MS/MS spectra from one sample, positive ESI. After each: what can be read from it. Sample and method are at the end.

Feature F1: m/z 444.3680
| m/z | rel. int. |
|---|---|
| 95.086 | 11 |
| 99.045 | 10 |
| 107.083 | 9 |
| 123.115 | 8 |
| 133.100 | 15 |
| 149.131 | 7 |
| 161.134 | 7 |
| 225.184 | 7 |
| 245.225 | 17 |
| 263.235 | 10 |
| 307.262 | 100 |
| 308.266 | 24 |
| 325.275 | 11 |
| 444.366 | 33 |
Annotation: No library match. No formula scored well. Retention time: 6.8 min.

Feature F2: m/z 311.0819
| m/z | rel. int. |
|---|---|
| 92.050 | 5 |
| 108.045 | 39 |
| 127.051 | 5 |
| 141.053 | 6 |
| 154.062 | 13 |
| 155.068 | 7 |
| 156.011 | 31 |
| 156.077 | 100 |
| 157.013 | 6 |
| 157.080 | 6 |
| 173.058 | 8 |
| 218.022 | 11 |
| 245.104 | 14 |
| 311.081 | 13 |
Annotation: [M+H]+ of C12H14N4O4S, probably Sulfadimethoxine, COc1cc(NS(=O)(=O)c2ccc(N)cc2)nc(OC)n1. Likely class: Benzene and substituted derivatives. Retention time: 4.6 min.
Candidates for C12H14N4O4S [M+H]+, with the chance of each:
  Sulfadimethoxine, COc1cc(NS(=O)(=O)c2ccc(N)cc2)nc(OC)n1 (79%)
  sulphamoprine, COc1cc(OC)nc(NS(=O)(=O)c2ccc(N)cc2)n1 (9%)
  Sulfadoxine, COc1ncnc(NS(=O)(=O)c2ccc(N)cc2)c1OC (5%)
  not listed (7%)
Peak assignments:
  92.050 C6H6N+
  108.045 C6H6NO+
  127.051 C5H7N2O2+
  154.062 C6H8N3O2+
  156.011 C6H6NO2S+
  156.077 C6H10N3O2+
  245.104 C12H13N4O2+ (loss of H2O2S)
  311.081 C12H15N4O4S+ precursor

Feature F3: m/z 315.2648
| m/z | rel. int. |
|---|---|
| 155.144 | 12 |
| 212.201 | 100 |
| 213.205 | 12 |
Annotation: Tentatively 2-[3-(decanoylamino)propyl-dimethylazaniumyl]acetate, CCCCCCCCCC(=O)NCCC[N+](C)(C)CC(=O)[O-] (C17H34N2O3, [M+H]+). Retention time: 5.3 min.
Candidates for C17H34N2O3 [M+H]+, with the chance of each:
  2-[3-(decanoylamino)propyl-dimethylazaniumyl]acetate, CCCCCCCCCC(=O)NCCC[N+](C)(C)CC(=O)[O-] (54%)
  not listed (46%)
Peak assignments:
  155.144 C10H19O+
  212.201 C13H26NO+

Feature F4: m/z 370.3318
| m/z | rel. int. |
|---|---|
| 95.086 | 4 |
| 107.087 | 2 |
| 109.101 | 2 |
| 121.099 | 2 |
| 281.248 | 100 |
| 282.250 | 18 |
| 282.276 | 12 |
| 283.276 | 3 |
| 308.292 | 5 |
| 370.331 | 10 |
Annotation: Likely formula C22H44NO3 ([M]+, ion C22H44NO3+). Retention time: 7.7 min.
Candidates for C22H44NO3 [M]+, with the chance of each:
  CCCCCCC=CCCCCCCCC(=O)OCC[N+](C)(C)CCO (in silico) (19%)
  not listed (81%)
Peak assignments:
  281.248 C18H33O2+ (loss of C4H11NO)
  282.276 C18H36NO+ (loss of C4H8O2)
  308.292 C20H38NO+ (loss of C2H6O2)
  370.331 C22H44NO3+ precursor

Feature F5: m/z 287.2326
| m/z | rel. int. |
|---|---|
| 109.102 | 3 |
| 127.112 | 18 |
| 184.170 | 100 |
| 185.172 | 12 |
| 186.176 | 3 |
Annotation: [M+H]+ of C15H30N2O3, probably carboxymethyl-dimethyl-[3-(octanoylamino)propyl]azanium, CCCCCCCC(=O)NCCC[N+](C)(C)CC(=O)[O-]. Retention time: 4.3 min.
Candidates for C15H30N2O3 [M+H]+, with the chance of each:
  carboxymethyl-dimethyl-[3-(octanoylamino)propyl]azanium, CCCCCCCC(=O)NCCC[N+](C)(C)CC(=O)[O-] (82%)
  not listed (18%)
Peak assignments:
  127.112 C8H15O+
  184.170 C11H22NO+

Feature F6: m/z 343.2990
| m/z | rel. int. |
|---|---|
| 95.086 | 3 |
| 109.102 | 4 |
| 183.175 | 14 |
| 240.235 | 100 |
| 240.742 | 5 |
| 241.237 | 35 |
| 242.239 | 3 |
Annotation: Composition C19H39N2O3+; not identified further. This ion alone may not settle the call. Much of the strong signal is not assigned to this ion. Retention time: 6.1 min.

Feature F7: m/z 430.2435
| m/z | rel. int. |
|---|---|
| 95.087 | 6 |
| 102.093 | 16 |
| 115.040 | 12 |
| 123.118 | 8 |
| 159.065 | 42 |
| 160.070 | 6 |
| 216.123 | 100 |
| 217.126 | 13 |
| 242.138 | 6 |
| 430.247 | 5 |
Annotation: [M+H]+ of C21H35NO8, probably COC(=O)CCC(=O)OCCN1C(C)(C)CC(OC(=O)CCC(=O)OC)CC1(C)C. Likely class: Carboxylic acids and derivatives. Retention time: 4.0 min.
Candidates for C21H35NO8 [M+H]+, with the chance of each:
  COC(=O)CCC(=O)OCCN1C(C)(C)CC(OC(=O)CCC(=O)OC)CC1(C)C (78%)
  not listed (22%)
Peak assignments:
  95.087 C7H11+
  102.093 C5H12NO+
  115.040 C5H7O3+
  123.118 C9H15+
  159.065 C7H11O4+
  216.123 C10H18NO4+
  242.138 C12H20NO4+
  430.247 C21H36NO8+ precursor

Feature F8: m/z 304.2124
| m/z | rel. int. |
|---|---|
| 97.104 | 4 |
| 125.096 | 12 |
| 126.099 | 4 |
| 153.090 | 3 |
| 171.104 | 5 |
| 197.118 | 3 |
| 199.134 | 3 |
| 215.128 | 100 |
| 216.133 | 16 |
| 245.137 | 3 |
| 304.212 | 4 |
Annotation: Likely formula C15H30NO5 ([M]+, ion C15H30NO5+). Retention time: 3.6 min.
Candidates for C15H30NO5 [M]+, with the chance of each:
  C[N+](C)(CCO)CCOC(=O)CCCCCCCC(=O)O (in silico) (18%)
  not listed (82%)
Peak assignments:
  125.096 C8H13O+
  215.128 C11H19O4+ (loss of C4H11NO)
  304.212 C15H30NO5+ precursor

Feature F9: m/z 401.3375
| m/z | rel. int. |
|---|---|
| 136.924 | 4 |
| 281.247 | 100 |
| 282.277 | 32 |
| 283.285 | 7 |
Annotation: Tentatively CCCCCCCCCCCCCCCC(=O)NCCN(CCO)CC(=O)O or a related isomer (C22H44N2O4, [M+H]+). Likely class: Carboxylic acids and derivatives. Retention time: 7.5 min.
Candidates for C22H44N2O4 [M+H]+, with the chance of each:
  CCCCCCCCCCCCCCCC(=O)NCCN(CCO)CC(=O)O (60%)
  not listed (40%)
Peak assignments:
  281.247 C18H33O2+
  282.277 C18H36NO+

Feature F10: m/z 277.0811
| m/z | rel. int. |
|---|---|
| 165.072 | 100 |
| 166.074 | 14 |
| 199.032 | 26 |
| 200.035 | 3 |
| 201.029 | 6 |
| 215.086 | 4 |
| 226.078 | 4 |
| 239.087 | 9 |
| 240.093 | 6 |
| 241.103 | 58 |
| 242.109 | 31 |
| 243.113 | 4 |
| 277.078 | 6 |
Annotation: Composition C19H14Cl+; not identified further. Likely class: Triphenyl compounds. Retention time: 5.7 min.
Peak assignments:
  199.032 C13H8Cl+ (loss of C6H6)
  241.103 C19H13+ (loss of HCl)
  277.078 C19H14Cl+ precursor

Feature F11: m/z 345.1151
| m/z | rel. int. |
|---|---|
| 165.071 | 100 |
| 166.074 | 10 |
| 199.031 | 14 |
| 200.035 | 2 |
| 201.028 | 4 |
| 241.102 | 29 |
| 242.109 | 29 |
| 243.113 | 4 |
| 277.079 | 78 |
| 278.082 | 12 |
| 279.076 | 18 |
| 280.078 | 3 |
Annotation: [M+H]+ of C22H17ClN2, probably clotrimazole, Clc1ccccc1C(c1ccccc1)(c1ccccc1)n1ccnc1. Likely class: Triphenyl compounds. Retention time: 5.7 min.
Candidates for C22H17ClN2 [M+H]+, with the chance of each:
  clotrimazole, Clc1ccccc1C(c1ccccc1)(c1ccccc1)n1ccnc1 (85%)
  TRA, Clc1ccccc1C(c1ccccc1)(c1ccccc1)n1cccn1 (9%)
  not listed (6%)
Peak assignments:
  165.071 C13H9+
  199.031 C13H8Cl+
  241.102 C19H13+
  277.079 C19H14Cl+ (loss of C3H4N2)

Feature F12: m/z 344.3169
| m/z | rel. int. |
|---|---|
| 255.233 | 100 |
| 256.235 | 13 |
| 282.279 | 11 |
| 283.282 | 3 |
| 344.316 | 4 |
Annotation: Ion formula probably C20H42NO3+. Retention time: 7.5 min.
Peak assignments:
  255.233 C16H31O2+ (loss of C4H11NO)
  282.279 C18H36NO+ (loss of C2H6O2)
  344.316 C20H42NO3+ precursor

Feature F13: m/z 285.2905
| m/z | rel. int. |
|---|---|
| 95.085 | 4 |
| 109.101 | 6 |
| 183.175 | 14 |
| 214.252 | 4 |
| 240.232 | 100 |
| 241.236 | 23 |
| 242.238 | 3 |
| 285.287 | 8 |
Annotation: Likely N-[3-(Dimethylamino)propyl]dodecanamide, CCCCCCCCCCCC(=O)NCCCN(C)C or a close isomer (C17H36N2O, [M+H]+). Likely class: Fatty Acyls. Retention time: 6.2 min.
Candidates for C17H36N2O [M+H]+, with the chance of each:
  N-[3-(Dimethylamino)propyl]dodecanamide, CCCCCCCCCCCC(=O)NCCCN(C)C (90%)
  not listed (10%)
Peak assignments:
  95.085 C7H11+
  109.101 C8H13+
  183.175 C12H23O+
  214.252 C14H32N+ (loss of C3H5NO)
  240.232 C15H30NO+ (loss of C2H7N)
  285.287 C17H37N2O+ precursor

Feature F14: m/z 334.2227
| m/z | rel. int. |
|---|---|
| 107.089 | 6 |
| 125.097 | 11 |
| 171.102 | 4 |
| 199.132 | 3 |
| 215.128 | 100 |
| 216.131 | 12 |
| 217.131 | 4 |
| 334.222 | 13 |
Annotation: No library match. Tentative formulas, best first: C16H32NO6+ 0.39. Retention time: 3.6 min.

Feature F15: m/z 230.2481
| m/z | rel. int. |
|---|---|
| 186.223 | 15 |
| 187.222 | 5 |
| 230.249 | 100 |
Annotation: Composition C14H32NO+; not identified further. Retention time: 5.5 min.
Peak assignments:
  186.223 C12H28N+ (loss of C2H4O)
  230.249 C14H32NO+ precursor

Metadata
Source given for the study: Homo sapiens
Instrument: maXis
Sample metadata: material: child mattress dust; health: no asthma
Study: Mattress Dust
Tags: asthma
MassIVE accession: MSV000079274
